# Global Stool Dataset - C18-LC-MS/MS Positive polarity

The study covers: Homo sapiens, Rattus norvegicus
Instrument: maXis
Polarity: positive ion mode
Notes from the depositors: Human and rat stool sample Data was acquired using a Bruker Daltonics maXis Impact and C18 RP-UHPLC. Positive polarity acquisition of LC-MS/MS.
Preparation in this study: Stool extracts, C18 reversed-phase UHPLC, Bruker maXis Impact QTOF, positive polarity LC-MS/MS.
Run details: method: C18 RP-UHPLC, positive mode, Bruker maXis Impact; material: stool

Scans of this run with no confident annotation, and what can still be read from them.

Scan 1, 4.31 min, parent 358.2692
Vs (>50%): 199.1797 [C11H23N2O+]
S (20-50%): 245.1866 [C12H25N2O3+]
M (5-20%): 200.1824,132.1002,227.1752 [C12H23N2O2+],169.1339 [C9H17N2O+],337.1636,181.0523
W (<5%): 114.0894,181.0960 [C9H13N2O2+],185.0702,227.1007,277.0476,185.1042
What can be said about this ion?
Likely formula C18H35N3O4 ([M+H]+, ion C18H36N3O4+). Confidence 0.96.
Candidates for C18H35N3O4 [M+H]+, with the chance of each: Leu-leu-leu, CC(C)CC(N)C(=O)NC(CC(C)C)C(=O)NC(CC(C)C)C(=O)O: 0.25; Ile-Ile-Ile, CCC(C)C(N)C(=O)NC(C(=O)NC(C(=O)O)C(C)CC)C(C)CC: 0.08; Ile-Ile-Leu, CCC(C)C(N)C(=O)NC(C(=O)NC(CC(C)C)C(=O)O)C(C)CC: 0.03; none of these: 0.64

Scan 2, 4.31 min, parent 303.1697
Vs (>50%): 180.1010 [C10H14NO2+]
S (20-50%): 124.0751 [C7H10NO+],213.0902 [C14H13O2+ (C3H10N2O lost)]
M (5-20%): 121.0913,138.0908 [C8H12NO+],120.0802 [C8H10N+],181.1048,162.0903 [C10H12NO+],131.0847 [C10H11+],191.1089,210.1287,163.0967,142.0656 [C10H8N+],163.1124 [C11H15O+]
What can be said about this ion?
Tentative composition C17H23N2O3+. Confidence 0.58.

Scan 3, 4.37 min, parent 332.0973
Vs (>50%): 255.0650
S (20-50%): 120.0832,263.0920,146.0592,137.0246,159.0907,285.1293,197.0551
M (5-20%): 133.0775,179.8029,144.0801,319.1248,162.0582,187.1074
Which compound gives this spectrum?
Low-mass fragments fit 159.0907 C10H11N2+. Often a marker: 159.0907 (tryptophan immonium); isomers are possible.

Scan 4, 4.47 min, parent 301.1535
Vs (>50%): 180.1006 [C10H14NO2+]
S (20-50%): 138.0888 [C6H13NNaO+],120.0821,124.0753 [C7H10NO+]
M (5-20%): 156.0484,162.0909 [C10H12NO+],255.1124,147.0755 [C5H11N2O3+],213.0897 [C14H13O2+ (CH9N2NaO lost)],196.0811,181.0658,110.1146,243.1110,97.0406
Which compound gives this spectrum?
Tentative composition C15H22N2NaO3+. A better scan would help confirm this. Confidence 0.74.

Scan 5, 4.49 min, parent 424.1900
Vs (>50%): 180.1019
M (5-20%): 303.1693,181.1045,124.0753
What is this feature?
Formula candidates: C20H30N3O5S+, score 0.22.

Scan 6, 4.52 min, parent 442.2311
Vs (>50%): 136.0751 [C8H10NO+]
S (20-50%): 120.0795 [C8H10N+],283.1421 [C17H19N2O2+]
M (5-20%): 203.0299,246.1225 [C13H16N3O2+],137.0791,170.0577 [C8H10O4+•],295.1634 [C15H23N2O4+],300.1379 [C21H18NO+],124.0729,187.0860 [C11H11N2O+],311.1321,180.0490,201.1165
Best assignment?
Tentative composition C24H32N3O5+. A better scan would help confirm this. Confidence 0.63.

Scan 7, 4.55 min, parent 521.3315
Vs (>50%): 199.1789 [C11H23N2O+]
S (20-50%): 227.1736 [C12H23N2O2+],295.1640 [C15H23N2O4+],120.0808 [C8H10N+],182.0791
M (5-20%): 129.1056,335.1440,188.0714,177.0530,340.2570 [C18H34N3O3+],228.1777,211.1469 [C16H19+],197.0834 [C13H11NO+•],146.0585
Best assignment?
Tentative composition C27H45N4O6+. A better scan would help confirm this. Confidence 0.76.

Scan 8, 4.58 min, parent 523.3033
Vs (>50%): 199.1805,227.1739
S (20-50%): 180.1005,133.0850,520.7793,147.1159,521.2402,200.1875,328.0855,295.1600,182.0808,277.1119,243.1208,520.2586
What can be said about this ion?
Low-mass fragments fit 147.1159 C11H15+.

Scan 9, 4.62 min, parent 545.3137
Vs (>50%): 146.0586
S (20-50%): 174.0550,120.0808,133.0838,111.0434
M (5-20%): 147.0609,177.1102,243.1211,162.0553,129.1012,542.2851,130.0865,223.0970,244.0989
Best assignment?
Low-mass fragments fit 130.0865 C6H12NO2+, 120.0808 C8H10N+. Often a marker: 120.0808 (phenylalanine immonium); isomers are possible.

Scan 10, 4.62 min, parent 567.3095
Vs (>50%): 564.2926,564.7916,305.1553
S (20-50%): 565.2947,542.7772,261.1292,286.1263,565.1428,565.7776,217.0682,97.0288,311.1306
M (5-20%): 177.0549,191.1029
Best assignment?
Low-mass fragments fit 97.0288 C5H5O2+.

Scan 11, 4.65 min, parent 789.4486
Vs (>50%): 575.3168,215.1397 [C10H19N2O3+],412.2554,299.1716,378.2032
S (20-50%): 136.0748 [C8H10NO+],284.1927 [C9H26N5O5+],214.1541 [C10H20N3O2+],300.1723 [C22H22N+],242.1488 [C11H20N3O3+],367.2340,395.2287,394.2472 [C24H32N3O2+],413.2564
Annotation?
Likely formula C38H60N8O10 ([M+H]+, ion C38H61N8O10+). Confidence 0.77.

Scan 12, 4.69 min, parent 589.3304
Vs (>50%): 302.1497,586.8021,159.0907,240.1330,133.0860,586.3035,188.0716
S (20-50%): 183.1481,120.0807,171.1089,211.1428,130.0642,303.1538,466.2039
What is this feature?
Low-mass fragments fit 159.0907 C10H11N2+, 133.0860 C6H13O3+, 130.0642 C9H8N+, 120.0807 C8H10N+. Often a marker: 159.0907 (tryptophan immonium), 133.0860 (polyethylene glycol unit), 130.0642 (indole methylene); isomers are possible.

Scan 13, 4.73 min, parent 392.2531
Vs (>50%): 120.0808 [C8H10N+]
S (20-50%): 233.1634 [C14H21N2O+]
M (5-20%): 245.1858 [C12H25N2O3+],121.0841,234.1660,199.1780
W (<5%): 261.1579 [C15H21N2O2+],103.0549
What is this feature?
Tentatively Phe-Leu-Leu, CC(C)CC(NC(=O)C(CC(C)C)NC(=O)C(N)Cc1ccccc1)C(=O)O or a related isomer (C21H33N3O4, [M+H]+). Confidence 0.52.
Candidates for C21H33N3O4 [M+H]+, with the chance of each: Phe-Leu-Leu, CC(C)CC(NC(=O)C(CC(C)C)NC(=O)C(N)Cc1ccccc1)C(=O)O: 0.34; Phe-Leu-Ile, CCC(C)C(NC(=O)C(CC(C)C)NC(=O)C(N)Cc1ccccc1)C(=O)O: 0.14; Phe-Ile-Leu, CCC(C)C(NC(=O)C(N)Cc1ccccc1)C(=O)NC(CC(C)C)C(=O)O: 0.08; Phe-Ile-Ile, CCC(C)C(NC(=O)C(NC(=O)C(N)Cc1ccccc1)C(C)CC)C(=O)O: 0.05; none of these: 0.39

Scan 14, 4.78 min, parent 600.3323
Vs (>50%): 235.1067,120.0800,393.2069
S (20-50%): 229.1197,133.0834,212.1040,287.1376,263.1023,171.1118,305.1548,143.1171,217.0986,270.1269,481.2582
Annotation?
Low-mass fragments fit 120.0800 C8H10N+. Often a marker: 120.0800 (phenylalanine immonium); isomers are possible.

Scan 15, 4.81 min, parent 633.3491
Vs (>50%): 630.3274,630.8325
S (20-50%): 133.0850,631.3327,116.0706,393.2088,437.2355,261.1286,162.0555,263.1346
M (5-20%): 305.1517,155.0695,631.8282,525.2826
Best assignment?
Low-mass fragments fit 116.0706 C5H10NO2+.

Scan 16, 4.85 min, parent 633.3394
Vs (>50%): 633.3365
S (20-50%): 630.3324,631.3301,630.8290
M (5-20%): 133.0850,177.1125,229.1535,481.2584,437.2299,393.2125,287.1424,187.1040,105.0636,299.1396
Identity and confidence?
Unassigned.

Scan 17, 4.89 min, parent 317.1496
Vs (>50%): 148.0750 [C9H10NO+],194.0805 [C10H12NO3+],166.0852 [C9H12NO2+]
S (20-50%): 134.0596 [C8H8NO+],176.0710 [C10H10NO2+]
M (5-20%): 136.0738,135.0656,149.0796,257.1292 [C15H17N2O2+ (C2H4O2 lost)],137.0786,132.0785,106.0658 [C7H8N+],177.0753,121.0877
Annotation?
Likely formula C17H20N2O4 ([M+H]+, ion C17H21N2O4+). Confidence 0.83.
Candidates for C17H20N2O4 [M+H]+, with the chance of each: Cc1c(C=O)[nH]c(Cc2[nH]c(C=O)c(C)c2CCC(=O)O)c1C (in silico): 0.13; Cc1c(C=O)[nH]c(Cc2[nH]c(C=O)c(CCC(=O)O)c2C)c1C (in silico): 0.03; none of these: 0.84

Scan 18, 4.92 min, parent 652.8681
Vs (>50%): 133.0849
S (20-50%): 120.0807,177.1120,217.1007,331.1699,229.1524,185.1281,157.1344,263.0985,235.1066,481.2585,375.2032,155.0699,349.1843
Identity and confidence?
Low-mass fragments fit 120.0807 C8H10N+. Often a marker: 120.0807 (phenylalanine immonium); isomers are possible.

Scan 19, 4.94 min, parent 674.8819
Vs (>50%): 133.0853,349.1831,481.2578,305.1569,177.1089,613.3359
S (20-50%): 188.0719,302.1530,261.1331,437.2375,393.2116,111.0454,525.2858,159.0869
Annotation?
No confident match or formula.

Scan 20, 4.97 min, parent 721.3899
Vs (>50%): 721.3892 [C43H53N4O6+ precursor],263.1393 [C14H19N2O3+],215.1387 [C10H19N2O3+]
S (20-50%): 394.1765,235.1442 [C13H19N2O2+],177.1109,133.0843,136.0755 [C8H10NO+],718.3785,718.8843
M (5-20%): 264.1398,719.3809,180.1018 [C10H14NO2+],481.2735 [C33H37O3+]
Identity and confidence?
Tentative composition C43H53N4O6+. A better scan would help confirm this. Confidence 0.56.

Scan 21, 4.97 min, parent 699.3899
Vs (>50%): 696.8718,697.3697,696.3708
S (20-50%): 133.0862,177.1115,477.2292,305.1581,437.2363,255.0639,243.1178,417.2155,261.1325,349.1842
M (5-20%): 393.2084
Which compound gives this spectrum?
Low-mass fragments fit 133.0862 C6H13O3+. Often a marker: 133.0862 (polyethylene glycol unit); isomers are possible.

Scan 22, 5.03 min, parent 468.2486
Vs (>50%): 344.1729 [C19H24N2O4+•]
S (20-50%): 156.0762 [C6H10N3O2+],345.1740,285.1581 [C17H21N2O2+],343.1633 [C19H23N2O4+]
M (5-20%): 468.2458 [C26H34N3O5+ precursor],110.0719,120.0797 [C8H10N+],271.1416 [C16H19N2O2+],233.1636 [C14H21N2O+],188.0704 [C11H10NO2+],346.1752,283.1432 [C17H19N2O2+]
W (<5%): 133.0851
Best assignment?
Tentative composition C26H34N3O5+. May be an in-source fragment. Confidence 0.73.

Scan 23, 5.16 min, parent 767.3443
Vs (>50%): 519.1972
S (20-50%): 765.3362,520.1994,765.4150
M (5-20%): 767.3456 [C40H47N8O8+ precursor],521.2026,641.2515 [C37H33N6O5+],640.2513,501.1870,643.2637,133.0863,343.1678,642.2604
W (<5%): 644.2781
Best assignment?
Tentative composition C40H47N8O8+. A better scan would help confirm this. Confidence 0.68.
Candidates for C40H46N8O8 [M+H]+, with the chance of each: CC1(C)Cc2cc(NC(=O)c3cnn4c3OCC(CC3(C)Cc5cc(NC(=O)c6ccc(=O)[nH]n6)c(N6CCOCC6)cc5O3)C4)c(N3CCOCC3)cc2O1: 0.13; none of these: 0.87

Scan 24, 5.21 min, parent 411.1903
Vs (>50%): 177.0543 [C10H9O3+ feruloyl acylium]
S (20-50%): 147.0434 [C9H7O2+ coumaroyl acylium],145.0278 [C9H5O2+],178.0577
M (5-20%): 233.1169 [C14H17O3+],265.1555 [C14H21N2O3+],235.1418 [C13H19N2O2+],275.1264 [C16H19O4+],254.1230,117.0337 [C8H5O+],149.0601 [C9H9O2+],239.1164 [C15H15N2O+],180.1014 [C10H14NO2+],146.0299
What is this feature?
Likely COc1cc(C=CC(=O)NCCCCNC(=O)C=Cc2ccc(O)cc2)ccc1O (C23H26N2O5, [M+H]+). Confidence 0.75.
Candidates for C23H26N2O5 [M+H]+, with the chance of each: COc1cc(C=CC(=O)NCCCCNC(=O)C=Cc2ccc(O)cc2)ccc1O: 0.75; none of these: 0.25

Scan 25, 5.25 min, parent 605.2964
Vs (>50%): 464.2151 [C26H30N3O5+],301.1536 [C17H21N2O3+],180.1023 [C10H14NO2+],463.2081 [C28H31O6+],462.2022
S (20-50%): 359.1567,181.0986,465.2209,587.2822 [C33H39N4O6+ (H2O lost)],360.2060 [C23H26N3O+],404.1948 [C24H26N3O3+]
M (5-20%): 297.1202,419.2186,302.1540
What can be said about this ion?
Tentative composition C33H41N4O7+. Class: Tetrapyrroles and derivatives. Confidence 0.84.
Candidates for C33H40N4O7 [M+H]+, with the chance of each: C=CC1=C(C)C(Cc2[nH]c(Cc3[nH]c(C=C4NC(=O)C(C)C4C=CO)c(C)c3CCC(=O)O)c(CCC(=O)O)c2C)NC1=O: 0.04; Phycoviolobilin, CCC1=C(C)C(=CC2=NC(=Cc3[nH]c(CC4NC(=O)C(C)=C4C(C)O)c(C)c3CCC(=O)O)C(CCC(=O)O)=C2C)NC1=O: 0.04; C=CC1=C(C)C(Cc2[nH]c(Cc3[nH]c(C=C4NC(=O)C(C)C4CC)c(C)c3CCC(=O)O)c(C3OC3C(=O)O)c2C)NC1=O: 0.03; none of these: 0.89

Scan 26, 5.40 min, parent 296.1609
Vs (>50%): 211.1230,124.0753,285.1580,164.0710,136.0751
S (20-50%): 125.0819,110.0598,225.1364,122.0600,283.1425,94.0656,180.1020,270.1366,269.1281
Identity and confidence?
Low-mass fragments fit 94.0656 C6H8N+.

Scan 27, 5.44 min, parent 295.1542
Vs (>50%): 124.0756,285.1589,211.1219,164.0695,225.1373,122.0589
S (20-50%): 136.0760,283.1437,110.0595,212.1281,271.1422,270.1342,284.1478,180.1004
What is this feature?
Low-mass fragments fit 136.0760 C8H10NO+. Often a marker: 136.0760 (tyrosine immonium); isomers are possible.

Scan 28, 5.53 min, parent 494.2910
Vs (>50%): 414.3365 [C27H44NO2+ (SO3 lost)],396.3249 [C27H42NO+ (H2O4S lost)]
S (20-50%): 415.3393,494.2917 [C27H44NO5S+ precursor]
M (5-20%): 397.3285,130.0661,124.0748 [C7H10NO+],398.3289,263.1432 [C19H19O+]
W (<5%): 416.3444,184.0699,299.1414,213.1602,180.1010 [C10H14NO2+]
Which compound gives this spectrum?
Likely formula C27H43NO5S ([M+H]+, ion C27H44NO5S+). A better scan would help confirm this. Confidence 0.76.

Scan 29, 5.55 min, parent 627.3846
Vs (>50%): 229.1539 [C11H21N2O3+],272.1752 [C16H22N3O+]
S (20-50%): 300.1691 [C17H22N3O2+]
M (5-20%): 301.1681 [C21H21N2+],273.1783,328.2202,230.1598,399.2395 [C22H31N4O3+],624.0338,187.0851 [C11H11N2O+],319.2398 [C24H31+],271.1698,121.0617,147.1124 [C6H15N2O2+]
Identity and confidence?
Likely formula C33H50N6O6 ([M+H]+, ion C33H51N6O6+). A better scan would help confirm this. Confidence 0.91.
